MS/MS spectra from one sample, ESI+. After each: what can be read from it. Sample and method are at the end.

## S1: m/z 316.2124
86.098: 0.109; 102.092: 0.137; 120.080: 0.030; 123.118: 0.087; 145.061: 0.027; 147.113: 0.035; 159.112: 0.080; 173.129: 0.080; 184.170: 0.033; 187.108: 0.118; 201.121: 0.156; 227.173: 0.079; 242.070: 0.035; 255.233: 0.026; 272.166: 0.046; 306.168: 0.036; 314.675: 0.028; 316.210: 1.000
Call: Tentative composition C16H30NO5+. This scan alone may not settle the call. Retention 2.4 min.

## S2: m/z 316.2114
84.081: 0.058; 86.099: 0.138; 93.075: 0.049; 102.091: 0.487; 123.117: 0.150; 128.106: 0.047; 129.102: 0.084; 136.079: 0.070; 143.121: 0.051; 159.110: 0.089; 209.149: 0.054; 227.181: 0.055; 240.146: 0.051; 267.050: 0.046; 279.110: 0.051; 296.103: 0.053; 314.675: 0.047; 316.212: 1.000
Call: Composition C16H30NO5+; not identified further. This scan alone may not settle the call. Retention 2.4 min.

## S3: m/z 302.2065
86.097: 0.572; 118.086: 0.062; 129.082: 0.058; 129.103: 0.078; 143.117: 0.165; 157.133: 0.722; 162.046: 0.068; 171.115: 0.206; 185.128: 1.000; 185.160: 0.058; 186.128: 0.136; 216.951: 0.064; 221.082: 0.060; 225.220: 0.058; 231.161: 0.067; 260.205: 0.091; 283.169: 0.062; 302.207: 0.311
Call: Ion C14H28N3O4+, likely [M+H]+ of C14H27N3O4; structure open. This scan alone may not settle the call. Retention 2.4 min.
Candidates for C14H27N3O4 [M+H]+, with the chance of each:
CC(C)CC(N)C(=O)NCC(=O)NC(CC(C)C)C(=O)O, p=5%
Gly-Leu-Leu, CC(C)CC(NC(=O)C(CC(C)C)NC(=O)CN)C(=O)O, p=4%
Gly-Leu-Ile, CCC(C)C(NC(=O)C(CC(C)C)NC(=O)CN)C(=O)O, p=4%
Gly-Ile-Leu, CCC(C)C(NC(=O)CN)C(=O)NC(CC(C)C)C(=O)O, p=3%
none of these, p=84%
Peak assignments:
m/z 118.086 C5H12NO2+
m/z 143.117 C7H15N2O+
m/z 157.133 C8H17N2O+
m/z 185.128 C9H17N2O2+
m/z 186.128 C13H16N+
m/z 302.207 C14H28N3O4+ precursor

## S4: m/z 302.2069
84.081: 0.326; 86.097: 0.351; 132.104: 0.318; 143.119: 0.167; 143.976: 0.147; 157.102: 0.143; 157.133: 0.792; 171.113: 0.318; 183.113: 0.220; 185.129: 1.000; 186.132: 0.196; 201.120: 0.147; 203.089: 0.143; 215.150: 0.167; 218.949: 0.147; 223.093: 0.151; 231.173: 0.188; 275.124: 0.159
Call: Tentative composition C14H28N3O4+. Retention 2.4 min.
Candidates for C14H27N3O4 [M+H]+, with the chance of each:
Ala-Leu-Val, CC(C)CC(NC(=O)C(C)N)C(=O)NC(C(=O)O)C(C)C, p=5%
Ala-Val-Leu, CC(C)CC(NC(=O)C(NC(=O)C(C)N)C(C)C)C(=O)O, p=4%
Ala-Val-Ile, CCC(C)C(NC(=O)C(NC(=O)C(C)N)C(C)C)C(=O)O, p=3%
none of these, p=88%
Peak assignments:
m/z 84.081 C5H10N+
m/z 86.097 C5H12N+
m/z 157.102 C12H13+
m/z 157.133 C8H17N2O+
m/z 171.113 C8H15N2O2+
m/z 183.113 C9H15N2O2+
m/z 185.129 C9H17N2O2+
m/z 231.173 C14H21N3+•

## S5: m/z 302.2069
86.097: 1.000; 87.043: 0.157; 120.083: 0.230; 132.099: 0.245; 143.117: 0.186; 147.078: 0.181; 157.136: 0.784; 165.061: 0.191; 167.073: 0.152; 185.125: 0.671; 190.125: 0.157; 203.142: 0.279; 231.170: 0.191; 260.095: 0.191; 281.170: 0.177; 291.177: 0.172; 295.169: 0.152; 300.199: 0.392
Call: Tentative composition C14H28N3O4+. This scan alone may not settle the call. Some main peaks are unassigned, so the spectrum may be mixed. Retention 2.4 min.

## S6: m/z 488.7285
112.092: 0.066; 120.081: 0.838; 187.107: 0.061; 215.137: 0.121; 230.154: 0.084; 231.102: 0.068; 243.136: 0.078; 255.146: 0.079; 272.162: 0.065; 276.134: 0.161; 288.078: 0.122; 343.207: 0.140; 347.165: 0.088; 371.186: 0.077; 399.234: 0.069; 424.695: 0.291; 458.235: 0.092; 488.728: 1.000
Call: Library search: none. No confident formula. Fragments with one fitting formula: 120.081 C8H10N+. Possible markers: 120.081 (phenylalanine immonium). Retention 2.3 min.

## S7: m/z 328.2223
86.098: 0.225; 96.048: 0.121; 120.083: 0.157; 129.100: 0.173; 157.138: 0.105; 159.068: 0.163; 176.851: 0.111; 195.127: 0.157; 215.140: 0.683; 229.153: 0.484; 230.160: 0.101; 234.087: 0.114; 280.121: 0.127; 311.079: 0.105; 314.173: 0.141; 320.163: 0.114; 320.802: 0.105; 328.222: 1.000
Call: Composition C16H30N3O4+; not identified further. This scan alone may not settle the call. Retention 2.4 min.

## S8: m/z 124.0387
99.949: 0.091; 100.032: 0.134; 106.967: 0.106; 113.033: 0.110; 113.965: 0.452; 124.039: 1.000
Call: Tentative composition C6H6NO2+. This scan alone may not settle the call. Retention 2.3 min.

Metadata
Source: Mus musculus
MS platform: maXis
Sample metadata: genotype: wild type; treatment: high-fat diet; material: feces; time: 11 months; antibiotics: none; extract: ethanol-water (9:1); health: NASH, obesity, HCC; strain: C57Bl/6; method: reverse phase C18, ESI positive, maXis Impact HD
Dataset: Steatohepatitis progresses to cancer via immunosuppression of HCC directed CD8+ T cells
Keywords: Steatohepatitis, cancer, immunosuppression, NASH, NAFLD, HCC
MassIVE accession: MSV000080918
